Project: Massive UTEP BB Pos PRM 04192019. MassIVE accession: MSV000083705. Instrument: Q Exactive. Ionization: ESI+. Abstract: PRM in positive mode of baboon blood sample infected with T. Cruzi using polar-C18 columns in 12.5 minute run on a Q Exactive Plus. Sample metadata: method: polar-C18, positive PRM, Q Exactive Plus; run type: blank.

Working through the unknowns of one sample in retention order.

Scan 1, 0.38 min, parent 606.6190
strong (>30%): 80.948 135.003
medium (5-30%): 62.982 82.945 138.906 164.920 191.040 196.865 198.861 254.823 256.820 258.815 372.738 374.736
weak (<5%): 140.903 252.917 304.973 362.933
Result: Likely inorganic or metal-containing ion.

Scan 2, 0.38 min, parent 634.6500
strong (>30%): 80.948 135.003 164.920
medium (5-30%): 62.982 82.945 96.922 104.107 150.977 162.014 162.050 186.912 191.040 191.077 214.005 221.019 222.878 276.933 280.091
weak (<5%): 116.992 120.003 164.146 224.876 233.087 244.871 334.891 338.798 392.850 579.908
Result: Likely inorganic or metal-containing ion. This scan alone may not settle the call.

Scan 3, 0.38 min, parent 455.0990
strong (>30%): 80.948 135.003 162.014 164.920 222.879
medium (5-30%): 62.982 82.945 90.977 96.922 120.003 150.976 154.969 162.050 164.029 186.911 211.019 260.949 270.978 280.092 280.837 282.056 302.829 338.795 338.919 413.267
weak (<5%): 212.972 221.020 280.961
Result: Likely inorganic or metal-containing ion. This scan alone may not settle the call.

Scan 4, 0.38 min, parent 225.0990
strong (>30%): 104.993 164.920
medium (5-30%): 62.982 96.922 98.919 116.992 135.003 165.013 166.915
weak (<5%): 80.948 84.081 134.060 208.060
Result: Likely inorganic or metal-containing ion. This scan alone may not settle the call.

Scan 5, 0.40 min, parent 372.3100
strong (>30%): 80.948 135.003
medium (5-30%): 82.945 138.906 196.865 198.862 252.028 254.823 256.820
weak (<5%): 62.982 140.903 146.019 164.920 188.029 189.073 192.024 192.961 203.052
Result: The ion is C21H42NO4+. This scan alone may not settle the call. Much of the strong signal is not assigned to this ion.

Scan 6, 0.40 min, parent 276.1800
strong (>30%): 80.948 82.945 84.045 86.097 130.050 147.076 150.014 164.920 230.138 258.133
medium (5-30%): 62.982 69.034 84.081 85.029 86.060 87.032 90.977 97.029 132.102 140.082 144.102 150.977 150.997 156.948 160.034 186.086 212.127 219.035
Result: Likely inorganic or metal-containing ion. This scan alone may not settle the call.

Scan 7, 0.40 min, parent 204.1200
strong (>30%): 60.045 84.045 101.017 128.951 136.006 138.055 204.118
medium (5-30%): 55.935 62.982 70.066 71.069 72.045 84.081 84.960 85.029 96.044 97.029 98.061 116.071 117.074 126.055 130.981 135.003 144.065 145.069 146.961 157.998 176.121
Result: Likely inorganic or metal-containing ion. This scan alone may not settle the call.

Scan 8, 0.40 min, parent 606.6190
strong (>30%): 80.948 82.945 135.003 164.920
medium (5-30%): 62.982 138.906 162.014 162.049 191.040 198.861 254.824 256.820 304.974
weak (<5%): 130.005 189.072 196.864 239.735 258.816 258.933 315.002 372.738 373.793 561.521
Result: Likely inorganic or metal-containing ion.

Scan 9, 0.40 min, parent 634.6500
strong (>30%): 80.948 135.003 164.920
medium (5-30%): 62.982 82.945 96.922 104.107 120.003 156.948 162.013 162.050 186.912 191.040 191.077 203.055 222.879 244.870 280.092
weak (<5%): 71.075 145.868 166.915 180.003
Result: Likely inorganic or metal-containing ion. This scan alone may not settle the call.

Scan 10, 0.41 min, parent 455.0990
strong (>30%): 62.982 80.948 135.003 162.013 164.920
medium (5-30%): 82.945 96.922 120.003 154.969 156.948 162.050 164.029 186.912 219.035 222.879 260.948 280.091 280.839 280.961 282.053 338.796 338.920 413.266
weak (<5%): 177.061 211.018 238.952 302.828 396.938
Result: Likely inorganic or metal-containing ion. This scan alone may not settle the call.

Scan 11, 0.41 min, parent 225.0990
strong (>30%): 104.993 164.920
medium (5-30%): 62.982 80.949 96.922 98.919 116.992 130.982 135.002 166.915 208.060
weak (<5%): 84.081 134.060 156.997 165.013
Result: Likely inorganic or metal-containing ion. This scan alone may not settle the call.

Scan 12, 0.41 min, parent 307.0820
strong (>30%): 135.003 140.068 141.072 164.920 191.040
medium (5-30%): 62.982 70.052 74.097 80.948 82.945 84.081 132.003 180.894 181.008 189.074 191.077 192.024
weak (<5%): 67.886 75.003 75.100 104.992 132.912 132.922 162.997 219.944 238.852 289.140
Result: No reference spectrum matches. No confident formula. Small ions: 84.081 C5H10N+, 74.097 C4H12N+.

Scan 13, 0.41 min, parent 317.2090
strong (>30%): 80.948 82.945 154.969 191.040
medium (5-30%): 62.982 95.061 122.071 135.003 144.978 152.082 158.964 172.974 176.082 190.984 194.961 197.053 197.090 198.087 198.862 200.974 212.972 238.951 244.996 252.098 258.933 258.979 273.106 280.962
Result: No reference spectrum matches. No confident formula. Small ions: 95.061 C5H7N2+.

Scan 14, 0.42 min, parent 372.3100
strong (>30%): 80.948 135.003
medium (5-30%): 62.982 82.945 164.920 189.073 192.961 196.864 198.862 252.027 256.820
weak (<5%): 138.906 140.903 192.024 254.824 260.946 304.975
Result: The ion is C21H42NO4+. This scan alone may not settle the call. Much of the strong signal is not assigned to this ion.

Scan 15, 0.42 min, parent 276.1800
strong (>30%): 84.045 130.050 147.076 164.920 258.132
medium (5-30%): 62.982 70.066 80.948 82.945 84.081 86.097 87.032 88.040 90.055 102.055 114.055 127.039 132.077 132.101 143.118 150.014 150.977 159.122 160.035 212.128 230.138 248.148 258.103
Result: Likely inorganic or metal-containing ion. This scan alone may not settle the call.

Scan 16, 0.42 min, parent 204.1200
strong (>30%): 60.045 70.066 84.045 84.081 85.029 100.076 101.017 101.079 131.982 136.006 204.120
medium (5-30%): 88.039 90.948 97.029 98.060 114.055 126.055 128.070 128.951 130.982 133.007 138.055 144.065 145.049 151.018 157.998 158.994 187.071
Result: Likely inorganic or metal-containing ion. This scan alone may not settle the call.

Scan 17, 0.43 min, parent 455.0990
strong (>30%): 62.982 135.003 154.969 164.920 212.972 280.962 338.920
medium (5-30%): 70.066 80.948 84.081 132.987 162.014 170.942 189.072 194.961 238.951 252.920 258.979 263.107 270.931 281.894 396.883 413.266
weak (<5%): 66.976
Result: Likely inorganic or metal-containing ion.

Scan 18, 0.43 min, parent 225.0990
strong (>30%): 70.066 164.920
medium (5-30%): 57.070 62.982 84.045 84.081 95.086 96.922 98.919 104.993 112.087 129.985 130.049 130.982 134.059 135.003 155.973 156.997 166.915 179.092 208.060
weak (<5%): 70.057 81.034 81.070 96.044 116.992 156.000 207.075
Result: Likely inorganic or metal-containing ion. This scan alone may not settle the call.

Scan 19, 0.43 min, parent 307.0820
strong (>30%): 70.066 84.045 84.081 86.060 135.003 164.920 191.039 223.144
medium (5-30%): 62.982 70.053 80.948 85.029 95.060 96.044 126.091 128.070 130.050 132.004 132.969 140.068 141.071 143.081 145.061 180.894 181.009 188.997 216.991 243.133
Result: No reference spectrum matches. No confident formula. Small ions: 141.071 C11H9+, 95.060 C5H7N2+, 86.060 C4H8NO+, 85.029 C4H5O2+, 84.081 C5H10N+, 84.045 C4H6NO+, 70.066 C4H8N+. Commonly read as 84.081 (lysine or pipecolate immonium), 84.045 (glutamate or glutamine fragment), 70.066 (proline immonium), though other structures fit.
